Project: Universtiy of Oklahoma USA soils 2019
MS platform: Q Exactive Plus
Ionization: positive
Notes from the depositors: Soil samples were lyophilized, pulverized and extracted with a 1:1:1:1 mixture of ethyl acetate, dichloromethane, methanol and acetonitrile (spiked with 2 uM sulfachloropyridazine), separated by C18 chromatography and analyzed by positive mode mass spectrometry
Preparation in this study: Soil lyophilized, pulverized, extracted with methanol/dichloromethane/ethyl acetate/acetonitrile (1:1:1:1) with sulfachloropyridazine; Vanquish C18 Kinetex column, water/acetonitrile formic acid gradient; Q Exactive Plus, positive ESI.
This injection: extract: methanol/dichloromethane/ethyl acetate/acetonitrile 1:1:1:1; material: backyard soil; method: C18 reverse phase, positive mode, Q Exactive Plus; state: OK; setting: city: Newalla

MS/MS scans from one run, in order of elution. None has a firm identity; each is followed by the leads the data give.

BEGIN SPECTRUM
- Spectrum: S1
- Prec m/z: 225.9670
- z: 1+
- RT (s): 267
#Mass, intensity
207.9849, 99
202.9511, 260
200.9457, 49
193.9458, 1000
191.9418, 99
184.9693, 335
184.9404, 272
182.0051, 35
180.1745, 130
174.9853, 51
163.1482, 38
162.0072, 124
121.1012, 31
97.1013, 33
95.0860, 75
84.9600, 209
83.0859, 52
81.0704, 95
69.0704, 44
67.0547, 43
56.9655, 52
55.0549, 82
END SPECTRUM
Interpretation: Reads as inorganic or metal-containing ion. Confidence 0.80.

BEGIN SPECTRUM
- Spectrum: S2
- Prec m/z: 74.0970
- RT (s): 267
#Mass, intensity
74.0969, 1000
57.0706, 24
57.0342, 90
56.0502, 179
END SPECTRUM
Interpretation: Mass differences fit NH3 to 57.0706. Tentative composition C4H12N+.

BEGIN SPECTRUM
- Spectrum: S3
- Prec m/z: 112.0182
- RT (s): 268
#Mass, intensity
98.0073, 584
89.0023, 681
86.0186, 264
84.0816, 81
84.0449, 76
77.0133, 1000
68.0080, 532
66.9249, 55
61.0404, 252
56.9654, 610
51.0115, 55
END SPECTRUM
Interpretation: No annotation.

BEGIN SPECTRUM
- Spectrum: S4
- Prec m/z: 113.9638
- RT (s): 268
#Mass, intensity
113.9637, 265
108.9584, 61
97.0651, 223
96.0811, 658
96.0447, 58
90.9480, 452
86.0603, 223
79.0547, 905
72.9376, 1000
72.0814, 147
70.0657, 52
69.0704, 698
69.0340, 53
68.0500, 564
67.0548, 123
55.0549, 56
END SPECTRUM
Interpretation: Reads as iron adduct ion (FeC2H4NO+). Confidence 0.97.

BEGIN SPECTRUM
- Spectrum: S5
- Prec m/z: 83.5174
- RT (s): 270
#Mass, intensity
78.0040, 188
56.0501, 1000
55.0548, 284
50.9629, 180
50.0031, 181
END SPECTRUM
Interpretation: Not annotated.

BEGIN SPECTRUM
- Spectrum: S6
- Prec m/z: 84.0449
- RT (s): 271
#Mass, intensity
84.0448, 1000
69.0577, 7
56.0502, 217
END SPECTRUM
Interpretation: Mass differences fit CO to 56.0502. Likely formula C4H5NO ([M+H]+, ion C4H6NO+). This scan alone may not settle the call. Confidence 0.75.

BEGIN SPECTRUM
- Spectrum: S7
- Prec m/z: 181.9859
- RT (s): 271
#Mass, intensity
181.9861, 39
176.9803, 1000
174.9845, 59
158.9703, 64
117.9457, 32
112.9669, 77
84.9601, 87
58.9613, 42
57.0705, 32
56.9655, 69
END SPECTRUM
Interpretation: Reads as inorganic or metal-containing ion. Confidence 0.80.

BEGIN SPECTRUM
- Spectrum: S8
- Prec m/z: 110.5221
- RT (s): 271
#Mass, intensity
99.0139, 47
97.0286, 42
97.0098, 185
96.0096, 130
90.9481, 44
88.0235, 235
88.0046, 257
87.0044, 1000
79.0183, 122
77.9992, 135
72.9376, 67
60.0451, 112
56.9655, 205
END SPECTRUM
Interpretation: No confident match or formula.

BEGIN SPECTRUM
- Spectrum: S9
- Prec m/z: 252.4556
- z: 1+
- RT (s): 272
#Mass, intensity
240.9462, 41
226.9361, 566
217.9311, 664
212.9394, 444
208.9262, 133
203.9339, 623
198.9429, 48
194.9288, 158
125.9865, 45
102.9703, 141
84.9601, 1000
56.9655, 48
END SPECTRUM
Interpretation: Reads as inorganic or metal-containing ion. Confidence 0.80.

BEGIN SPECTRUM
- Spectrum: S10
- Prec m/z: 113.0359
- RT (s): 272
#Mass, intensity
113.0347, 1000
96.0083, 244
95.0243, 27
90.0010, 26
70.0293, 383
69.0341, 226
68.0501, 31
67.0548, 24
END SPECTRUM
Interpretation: Mass differences fit HNCO to 70.0293. Tentatively Uracil, O=c1cc[nH]c(=O)[nH]1 (C4H4N2O2, [M+H]+). Confidence 0.52.
Possible structures for C4H4N2O2 [M+H]+ (probability): Uracil, O=c1cc[nH]c(=O)[nH]1, p=0.52 | not listed, p=0.48

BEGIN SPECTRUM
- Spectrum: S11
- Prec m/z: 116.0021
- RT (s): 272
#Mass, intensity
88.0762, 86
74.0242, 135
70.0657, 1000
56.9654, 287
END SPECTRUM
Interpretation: No annotation.

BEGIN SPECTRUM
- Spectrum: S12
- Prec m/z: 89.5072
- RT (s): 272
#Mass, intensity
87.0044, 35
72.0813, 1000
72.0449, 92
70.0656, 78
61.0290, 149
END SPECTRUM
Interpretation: No confident match or formula.

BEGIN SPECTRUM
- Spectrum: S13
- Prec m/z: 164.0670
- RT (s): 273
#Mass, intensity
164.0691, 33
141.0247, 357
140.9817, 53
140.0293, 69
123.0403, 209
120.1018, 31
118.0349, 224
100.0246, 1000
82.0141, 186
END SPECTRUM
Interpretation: Reads as magnesium adduct ion (MgC6H10N3O+). Confidence 0.56.

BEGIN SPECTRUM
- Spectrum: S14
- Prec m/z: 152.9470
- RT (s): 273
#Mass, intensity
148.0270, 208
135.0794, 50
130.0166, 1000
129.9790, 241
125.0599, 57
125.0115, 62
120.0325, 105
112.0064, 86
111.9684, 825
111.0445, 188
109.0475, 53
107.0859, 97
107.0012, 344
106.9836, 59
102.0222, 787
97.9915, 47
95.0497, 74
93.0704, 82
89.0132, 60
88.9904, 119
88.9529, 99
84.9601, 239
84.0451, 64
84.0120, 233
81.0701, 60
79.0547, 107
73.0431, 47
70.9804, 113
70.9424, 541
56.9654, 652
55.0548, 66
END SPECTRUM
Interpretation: No annotation.

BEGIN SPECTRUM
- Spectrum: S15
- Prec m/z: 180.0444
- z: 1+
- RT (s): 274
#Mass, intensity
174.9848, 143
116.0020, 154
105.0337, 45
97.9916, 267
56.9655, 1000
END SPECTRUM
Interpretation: Reads as calcium adduct ion (CaC6H10N3O+). Confidence 0.59.

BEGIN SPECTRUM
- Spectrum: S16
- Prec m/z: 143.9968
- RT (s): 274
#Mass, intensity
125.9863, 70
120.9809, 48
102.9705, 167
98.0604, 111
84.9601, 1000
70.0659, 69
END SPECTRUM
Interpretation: Reads as calcium adduct ion (CaC3H6NO3+). Confidence 0.58.
